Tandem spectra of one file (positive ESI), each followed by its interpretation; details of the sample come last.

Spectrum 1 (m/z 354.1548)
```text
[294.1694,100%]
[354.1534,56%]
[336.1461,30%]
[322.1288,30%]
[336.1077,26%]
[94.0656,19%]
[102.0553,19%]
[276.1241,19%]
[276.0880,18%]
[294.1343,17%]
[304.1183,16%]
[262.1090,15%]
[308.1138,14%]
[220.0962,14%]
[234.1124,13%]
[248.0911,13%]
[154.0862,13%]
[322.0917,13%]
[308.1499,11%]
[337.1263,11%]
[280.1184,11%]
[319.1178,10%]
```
Likely formula C17H23NO7 ([M+H]+, ion C17H24NO7+). Eluted at 285 s.
Peak formulas, by exact mass: 94.0656 C6H8N+; 102.0553 C4H8NO2+; 154.0862 C8H12NO2+; 234.1124 C13H16NO3+; 262.1090 C14H16NO4+ loss of C3H8O3; 276.0880 C14H14NO5+ loss of C3H10O2; 276.1241 C15H18NO4+ loss of C2H6O3; 280.1184 C14H18NO5+ loss of C3H6O2; 294.1343 C15H20NO5+ loss of C2H4O2; 304.1183 C16H18NO5+ loss of CH6O2; 308.1138 C15H18NO6+ loss of C2H6O; 308.1499 C16H22NO5+ loss of CH2O2; 319.1178 C17H19O6+ loss of H2O + NH3; 322.1288 C16H20NO6+ loss of CH4O; 336.1461 C17H22NO6+ loss of H2O; 354.1534 precursor

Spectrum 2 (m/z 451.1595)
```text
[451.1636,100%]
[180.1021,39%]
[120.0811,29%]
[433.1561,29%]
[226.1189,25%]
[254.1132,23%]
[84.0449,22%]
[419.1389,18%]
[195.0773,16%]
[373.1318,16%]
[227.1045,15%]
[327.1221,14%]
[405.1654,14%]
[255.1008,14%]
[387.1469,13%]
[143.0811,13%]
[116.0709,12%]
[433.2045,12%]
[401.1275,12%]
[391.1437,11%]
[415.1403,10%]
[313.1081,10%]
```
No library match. No formula scored well. Neutral losses: 2 H2O to 415.1403. Low-mass fragments fit 120.0811 C8H10N+, 116.0709 C5H10NO2+, 84.0449 C4H6NO+. Possible markers: 120.0811 (phenylalanine immonium), 84.0449 (glutamate or glutamine fragment). Eluted at 287 s.

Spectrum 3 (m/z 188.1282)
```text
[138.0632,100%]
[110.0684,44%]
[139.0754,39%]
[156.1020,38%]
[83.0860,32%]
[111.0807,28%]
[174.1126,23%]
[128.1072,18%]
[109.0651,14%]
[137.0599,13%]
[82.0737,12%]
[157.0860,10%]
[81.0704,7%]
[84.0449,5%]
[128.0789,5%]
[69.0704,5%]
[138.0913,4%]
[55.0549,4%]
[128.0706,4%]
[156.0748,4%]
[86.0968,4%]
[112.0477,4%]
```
Composition C9H18NO3+; not identified further. Eluted at 278 s.
Ranked candidates for C9H17NO3 [M+H]+: methyl 8-amino-8-oxooctanoate, COC(=O)CCCCCCC(N)=O: 0.15; other: 0.85
Peak formulas, by exact mass: 55.0549 C4H7+; 69.0704 C5H9+; 81.0704 C6H9+; 83.0860 C6H11+; 84.0449 C4H6NO+; 109.0651 C7H9O+ loss of C2H9NO2; 111.0807 C7H11O+ loss of C2H7NO2; 128.1072 C7H14NO+ loss of C2H4O2; 138.0913 C8H12NO+ loss of CH6O2; 139.0754 C8H11O2+ loss of CH7NO; 156.1020 C8H14NO2+ loss of CH4O; 157.0860 C8H13O3+ loss of CH5N; 174.1126 C8H16NO3+ loss of CH2

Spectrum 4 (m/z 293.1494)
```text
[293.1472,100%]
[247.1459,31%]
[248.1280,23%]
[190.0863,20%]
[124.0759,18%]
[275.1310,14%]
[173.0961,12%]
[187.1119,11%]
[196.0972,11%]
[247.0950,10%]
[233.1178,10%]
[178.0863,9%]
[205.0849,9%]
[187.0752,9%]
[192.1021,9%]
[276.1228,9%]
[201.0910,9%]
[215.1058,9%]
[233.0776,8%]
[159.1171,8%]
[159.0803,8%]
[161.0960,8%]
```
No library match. No formula scored well. Neutral losses: NH3 to 276.1228, CH3NO to 248.1280, CH2O2 to 247.1459. Low-mass fragments fit 173.0961 C12H13O+, 159.1171 C12H15+, 124.0759 C7H10NO+. Eluted at 283 s.

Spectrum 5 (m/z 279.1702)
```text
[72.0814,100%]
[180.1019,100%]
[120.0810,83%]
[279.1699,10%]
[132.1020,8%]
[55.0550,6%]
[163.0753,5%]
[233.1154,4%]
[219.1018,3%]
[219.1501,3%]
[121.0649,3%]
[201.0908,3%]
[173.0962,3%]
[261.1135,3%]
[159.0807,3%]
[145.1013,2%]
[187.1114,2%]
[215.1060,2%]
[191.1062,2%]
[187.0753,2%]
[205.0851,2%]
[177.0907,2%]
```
[M+H]+ of C15H22N2O3; a weak lead is COC(=O)C(Cc1ccccc1)NC(=O)C(N)C(C)C or something close to it. Likely class: Carboxylic acids and derivatives. Eluted at 282 s.
Ranked candidates for C15H22N2O3 [M+H]+: COC(=O)C(Cc1ccccc1)NC(=O)C(N)C(C)C: 0.58; methyl 2-(2-aminopentanoylamino)-3-phenylpropanoate, CCCC(N)C(=O)NC(Cc1ccccc1)C(=O)OC: 0.08; other: 0.34
Peak formulas, by exact mass: 55.0550 C4H7+; 72.0814 C4H10N+; 120.0810 C8H10N+; 132.1020 C6H14NO2+; 163.0753 C10H11O2+; 180.1019 C10H14NO2+ loss of C5H9NO; 279.1699 precursor

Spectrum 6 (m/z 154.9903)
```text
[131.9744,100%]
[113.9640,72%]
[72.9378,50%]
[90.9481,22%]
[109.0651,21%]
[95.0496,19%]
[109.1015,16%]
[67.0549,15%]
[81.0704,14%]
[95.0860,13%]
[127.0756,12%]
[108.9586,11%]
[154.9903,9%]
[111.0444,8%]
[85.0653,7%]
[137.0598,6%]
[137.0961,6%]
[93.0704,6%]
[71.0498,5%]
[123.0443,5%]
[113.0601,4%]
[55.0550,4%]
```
Likely inorganic or metal-containing ion. Eluted at 292 s.

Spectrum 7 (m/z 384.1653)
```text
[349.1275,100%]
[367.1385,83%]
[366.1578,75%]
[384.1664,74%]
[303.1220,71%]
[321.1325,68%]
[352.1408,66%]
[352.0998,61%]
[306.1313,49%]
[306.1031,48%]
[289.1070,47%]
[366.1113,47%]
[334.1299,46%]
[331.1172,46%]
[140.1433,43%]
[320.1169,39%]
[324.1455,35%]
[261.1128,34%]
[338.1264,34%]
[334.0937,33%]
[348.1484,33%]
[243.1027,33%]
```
Best ion formula, uncertain: C18H26NO8+. Eluted at 291 s.

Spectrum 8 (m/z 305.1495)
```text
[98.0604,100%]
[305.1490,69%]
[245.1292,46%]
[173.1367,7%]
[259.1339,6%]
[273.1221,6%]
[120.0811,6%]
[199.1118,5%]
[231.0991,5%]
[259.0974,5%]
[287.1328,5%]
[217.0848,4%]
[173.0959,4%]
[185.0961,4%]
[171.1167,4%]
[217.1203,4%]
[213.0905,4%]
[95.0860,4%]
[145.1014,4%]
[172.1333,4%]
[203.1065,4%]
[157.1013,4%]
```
Best ion formula, uncertain: C16H21N2O4+. Eluted at 288 s.
Peak formulas, by exact mass: 98.0604 C5H8NO+; 120.0811 C8H10N+; 173.0959 C12H13O+; 185.0961 C13H13O+; 199.1118 C14H15O+; 245.1292 C14H17N2O2+ loss of C2H4O2; 259.0974 C15H15O4+ loss of CH6N2; 305.1490 precursor

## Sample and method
Source given for the study: dissolved organic matter
MS platform: Q Exactive Plus
Preparation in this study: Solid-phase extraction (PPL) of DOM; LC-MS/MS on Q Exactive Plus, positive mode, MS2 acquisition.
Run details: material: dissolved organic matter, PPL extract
Dataset: NIOZ data for DOM interlaboratory study
